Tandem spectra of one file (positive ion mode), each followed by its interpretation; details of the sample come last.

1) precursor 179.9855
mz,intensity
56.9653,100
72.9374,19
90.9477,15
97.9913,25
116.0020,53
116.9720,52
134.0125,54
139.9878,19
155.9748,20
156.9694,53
Reads as inorganic or metal-containing ion. (p = 0.80). RT = 390 s

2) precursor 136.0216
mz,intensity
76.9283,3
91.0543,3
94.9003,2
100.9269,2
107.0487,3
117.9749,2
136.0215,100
Reads as inorganic or metal-containing ion. (p = 0.80). RT = 417 s

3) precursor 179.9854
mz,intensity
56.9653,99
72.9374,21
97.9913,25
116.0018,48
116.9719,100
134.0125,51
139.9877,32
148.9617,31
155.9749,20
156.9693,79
Reads as inorganic or metal-containing ion. (p = 0.80). RT = 420 s

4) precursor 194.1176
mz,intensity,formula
58.0656,18,C3H8N+
71.9521,8,
107.0490,2,C7H7O+ loss of C4H9NO
111.9684,3,
129.9788,3,
130.9889,4,
135.0440,56,C8H7O2+ loss of C3H9N
138.0663,11,
148.9772,2,
194.1175,100,precursor
C11H16NO2+; most likely C11H16NO2 as [M]+. No structure assigned. (p = 0.79). RT = 378 s.
Structure candidates for C11H16NO2 [M]+, most likely first: (4-carboxyphenyl)methyl-trimethylazanium, C[N+](C)(C)Cc1ccc(C(=O)O)cc1, p=48% | (3-carboxyphenyl)methyl-trimethylazanium, C[N+](C)(C)Cc1cccc(C(=O)O)c1, p=3% | none of these, p=49%

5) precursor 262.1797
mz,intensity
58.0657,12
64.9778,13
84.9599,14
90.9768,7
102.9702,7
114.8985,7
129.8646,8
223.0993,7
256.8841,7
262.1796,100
Best ion formula, uncertain: C16H24NO2+. A better scan would help confirm this. RT = 418 s

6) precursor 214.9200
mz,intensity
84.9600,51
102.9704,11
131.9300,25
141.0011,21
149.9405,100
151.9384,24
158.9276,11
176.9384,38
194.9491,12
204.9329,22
Reads as inorganic or metal-containing ion. (p = 0.80). RT = 386 s

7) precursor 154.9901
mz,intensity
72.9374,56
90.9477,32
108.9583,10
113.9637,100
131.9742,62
Reads as inorganic or metal-containing ion. (p = 0.80). RT = 420 s

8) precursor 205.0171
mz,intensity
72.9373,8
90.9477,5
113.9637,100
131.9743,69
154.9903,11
Reads as inorganic or metal-containing ion. (p = 0.80). RT = 425 s

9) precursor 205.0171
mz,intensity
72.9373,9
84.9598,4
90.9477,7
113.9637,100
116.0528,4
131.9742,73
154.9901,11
Reads as inorganic or metal-containing ion. (p = 0.80). RT = 395 s

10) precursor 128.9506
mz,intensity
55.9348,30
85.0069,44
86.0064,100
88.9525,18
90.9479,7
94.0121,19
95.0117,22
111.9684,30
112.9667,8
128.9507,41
Reads as inorganic or metal-containing ion. A better scan would help confirm this. (p = 0.78). RT = 394 s

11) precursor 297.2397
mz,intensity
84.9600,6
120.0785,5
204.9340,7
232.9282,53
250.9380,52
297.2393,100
Reads as inorganic or metal-containing ion. (p = 0.80). RT = 429 s

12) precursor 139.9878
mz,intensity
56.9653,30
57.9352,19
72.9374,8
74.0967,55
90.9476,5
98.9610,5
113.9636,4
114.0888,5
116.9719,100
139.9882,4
Reads as inorganic or metal-containing ion. (p = 0.80). RT = 438 s

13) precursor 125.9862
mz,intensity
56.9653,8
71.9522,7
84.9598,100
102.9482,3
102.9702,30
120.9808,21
Reads as calcium adduct ion (CaC3H4NO2+). (p = 0.65). RT = 425 s

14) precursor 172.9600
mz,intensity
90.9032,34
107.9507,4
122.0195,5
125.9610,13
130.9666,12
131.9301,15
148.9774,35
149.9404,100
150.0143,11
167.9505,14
Reads as inorganic or metal-containing ion. (p = 0.80). RT = 400 s

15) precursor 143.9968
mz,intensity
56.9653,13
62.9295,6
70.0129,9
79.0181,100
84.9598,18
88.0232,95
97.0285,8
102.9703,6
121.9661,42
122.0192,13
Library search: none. No confident formula. RT = 416 s

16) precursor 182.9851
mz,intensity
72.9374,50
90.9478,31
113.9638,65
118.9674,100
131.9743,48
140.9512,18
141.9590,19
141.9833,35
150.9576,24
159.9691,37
Reads as inorganic or metal-containing ion. (p = 0.80). RT = 427 s

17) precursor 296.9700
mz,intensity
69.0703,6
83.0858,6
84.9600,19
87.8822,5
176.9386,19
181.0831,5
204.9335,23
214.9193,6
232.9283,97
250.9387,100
Reads as inorganic or metal-containing ion. (p = 0.80). RT = 374 s

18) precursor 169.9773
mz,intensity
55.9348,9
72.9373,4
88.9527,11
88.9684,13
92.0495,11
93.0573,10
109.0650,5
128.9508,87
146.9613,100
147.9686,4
Reads as inorganic or metal-containing ion. (p = 0.80). RT = 377 s

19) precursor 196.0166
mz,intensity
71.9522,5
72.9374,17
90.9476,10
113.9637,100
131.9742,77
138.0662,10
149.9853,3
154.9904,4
Reads as inorganic or metal-containing ion. (p = 0.80). RT = 431 s

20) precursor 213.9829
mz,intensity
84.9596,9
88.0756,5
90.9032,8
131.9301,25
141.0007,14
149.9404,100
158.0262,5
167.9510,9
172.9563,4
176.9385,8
Reads as inorganic or metal-containing ion. (p = 0.80). RT = 407 s

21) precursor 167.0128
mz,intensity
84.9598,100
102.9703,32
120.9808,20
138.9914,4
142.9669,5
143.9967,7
Reads as inorganic or metal-containing ion. (p = 0.80). RT = 397 s

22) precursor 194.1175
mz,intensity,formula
58.0656,19,C3H8N+
71.9522,9,
111.9682,7,
112.9667,5,
129.9790,5,
130.9889,6,
135.0440,59,C8H7O2+ loss of C3H9N
138.0661,11,
148.9769,6,
194.1175,100,precursor
C11H16NO2+; most likely C11H16NO2 as [M]+. No structure assigned. (p = 0.79). RT = 408 s.
Structure candidates for C11H16NO2 [M]+, most likely first: (4-carboxyphenyl)methyl-trimethylazanium, C[N+](C)(C)Cc1ccc(C(=O)O)cc1, p=48% | (3-carboxyphenyl)methyl-trimethylazanium, C[N+](C)(C)Cc1cccc(C(=O)O)c1, p=3% | none of these, p=49%

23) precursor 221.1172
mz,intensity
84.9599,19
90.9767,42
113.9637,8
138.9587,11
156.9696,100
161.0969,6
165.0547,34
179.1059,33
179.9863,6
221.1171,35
Best ion formula, uncertain: C13H17O3+. A better scan would help confirm this. Much of the strong signal is not assigned to this ion. RT = 384 s

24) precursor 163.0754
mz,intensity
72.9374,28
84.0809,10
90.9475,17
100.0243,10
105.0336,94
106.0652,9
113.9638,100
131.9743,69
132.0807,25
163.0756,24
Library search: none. No confident formula. RT = 391 s

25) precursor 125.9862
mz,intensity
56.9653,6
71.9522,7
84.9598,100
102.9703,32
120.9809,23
Reads as calcium adduct ion (CaC3H4NO2+). (p = 0.65). RT = 393 s

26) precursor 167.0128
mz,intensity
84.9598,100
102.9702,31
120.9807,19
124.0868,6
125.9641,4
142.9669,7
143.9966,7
Reads as inorganic or metal-containing ion. (p = 0.80). RT = 427 s

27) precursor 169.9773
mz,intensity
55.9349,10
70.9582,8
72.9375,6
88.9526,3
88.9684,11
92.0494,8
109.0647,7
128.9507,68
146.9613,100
Reads as inorganic or metal-containing ion. (p = 0.80). RT = 408 s

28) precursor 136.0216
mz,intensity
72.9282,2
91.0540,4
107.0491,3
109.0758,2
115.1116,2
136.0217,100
Best ion formula, uncertain: C7H6NS+. RT = 386 s

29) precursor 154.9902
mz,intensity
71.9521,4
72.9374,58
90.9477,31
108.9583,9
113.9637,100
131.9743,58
Reads as inorganic or metal-containing ion. (p = 0.80). RT = 387 s

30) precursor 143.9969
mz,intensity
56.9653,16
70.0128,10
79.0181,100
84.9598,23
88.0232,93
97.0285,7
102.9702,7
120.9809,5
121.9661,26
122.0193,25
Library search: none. No confident formula. RT = 385 s

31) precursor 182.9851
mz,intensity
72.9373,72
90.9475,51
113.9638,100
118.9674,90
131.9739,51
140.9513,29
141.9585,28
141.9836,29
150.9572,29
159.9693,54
Reads as inorganic or metal-containing ion. (p = 0.80). RT = 397 s

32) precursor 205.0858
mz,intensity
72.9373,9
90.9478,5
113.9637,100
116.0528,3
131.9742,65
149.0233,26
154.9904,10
The ion is C12H13O3+. A better scan would help confirm this. Much of the strong signal is not assigned to this ion. RT = 406 s

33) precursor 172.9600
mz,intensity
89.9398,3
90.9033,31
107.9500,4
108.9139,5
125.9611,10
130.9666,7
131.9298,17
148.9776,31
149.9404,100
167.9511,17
Reads as inorganic or metal-containing ion. (p = 0.80). RT = 430 s

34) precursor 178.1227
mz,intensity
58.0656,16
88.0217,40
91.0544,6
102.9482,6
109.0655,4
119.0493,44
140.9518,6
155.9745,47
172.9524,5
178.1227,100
The ion is C11H16NO+. RT = 390 s

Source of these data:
Acquired on: Q Exactive
Preparation in this study: Bile acid standards analysed by reverse-phase C18 UHPLC on a Thermo Q Exactive in positive electrospray mode with MS/MS; sulfadimethoxine internal standard.
Study design: Reference standards of bile acids and related lipids were analysed by LC-MS/MS to build a spectral library. Runs are individual standards, standard mixes, blanks and washes, so no biological comparison is designed.
Sample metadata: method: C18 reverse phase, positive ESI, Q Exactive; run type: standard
Study: ONR Primary Bile acids
